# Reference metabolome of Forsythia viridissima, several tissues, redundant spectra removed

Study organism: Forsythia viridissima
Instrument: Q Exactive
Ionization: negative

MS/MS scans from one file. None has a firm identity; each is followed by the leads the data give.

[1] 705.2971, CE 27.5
525.2337[100] C26H37O11- loss of C6H12O6; 705.2971[77] precursor; 59.0137[45] C2H3O2-; 71.0138[28] C3H3O2-; 179.1076[26] C11H15O2-; 89.0244[21] C3H5O3-; 526.2359[17]; 101.0243[14] C4H5O3-; 61.9883[11]; 223.0977[9] C12H15O4-
Result: Best ion formula, uncertain: C32H49O17-.

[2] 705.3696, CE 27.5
209.1180[100] C12H17O3-; 227.1286[15] C12H19O4-; 210.1214[7]; 253.0924[6]; 83.0502[5] C5H7O-; 59.0137[4] C2H3O2-; 163.1127[4]; 71.0138[3]; 161.0241[2]; 61.9881[2]
Result: Best ion formula, uncertain: C34H57O15-.

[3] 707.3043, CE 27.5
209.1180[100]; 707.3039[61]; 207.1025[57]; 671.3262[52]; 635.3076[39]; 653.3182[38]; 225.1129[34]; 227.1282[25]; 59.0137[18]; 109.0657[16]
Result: Fragments with one fitting formula: 109.0657 C7H9O-, 59.0137 C2H3O2-. No confident formula. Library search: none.

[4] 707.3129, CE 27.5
59.0138[100] C2H3O2-; 235.1183[18] C10H19O6-; 277.1288[12]; 101.0244[11] C4H5O3-; 71.0137[9] C3H3O2-; 85.0296[5] C4H5O2-; 113.0245[5] C5H5O3-; 161.0451[5] C6H9O5-; 161.0246[5] C9H5O3-; 73.0295[4] C3H5O2-
Result: Best ion formula, uncertain: C32H51O17-.

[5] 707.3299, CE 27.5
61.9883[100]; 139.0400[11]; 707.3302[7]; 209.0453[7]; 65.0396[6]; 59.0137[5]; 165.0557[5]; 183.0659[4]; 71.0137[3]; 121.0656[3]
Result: Fragments with one fitting formula: 139.0400 C7H7O3-, 65.0396 C5H5-, 59.0137 C2H3O2-. Tentative formulas, best first: C37H47N4O10- (score 0.09, explains 89%). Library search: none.

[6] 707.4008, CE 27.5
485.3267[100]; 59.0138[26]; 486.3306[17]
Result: Ion C38H59O12-, likely [M+CH3COO]- of C36H56O10; structure open.

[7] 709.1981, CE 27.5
88.9880[100] C2HO4-; 60.9930[18] CHO3-; 371.1494[15]; 83.0138[7] C4H3O2-; 136.0531[2]
Result: Best ion formula, uncertain: C32H37O18-.

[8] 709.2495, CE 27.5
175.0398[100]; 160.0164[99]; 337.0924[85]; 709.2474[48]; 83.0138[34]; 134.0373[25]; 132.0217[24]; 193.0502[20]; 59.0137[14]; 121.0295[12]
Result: Fragments with one fitting formula: 83.0138 C4H3O2-, 59.0137 C2H3O2-. No confident formula. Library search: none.
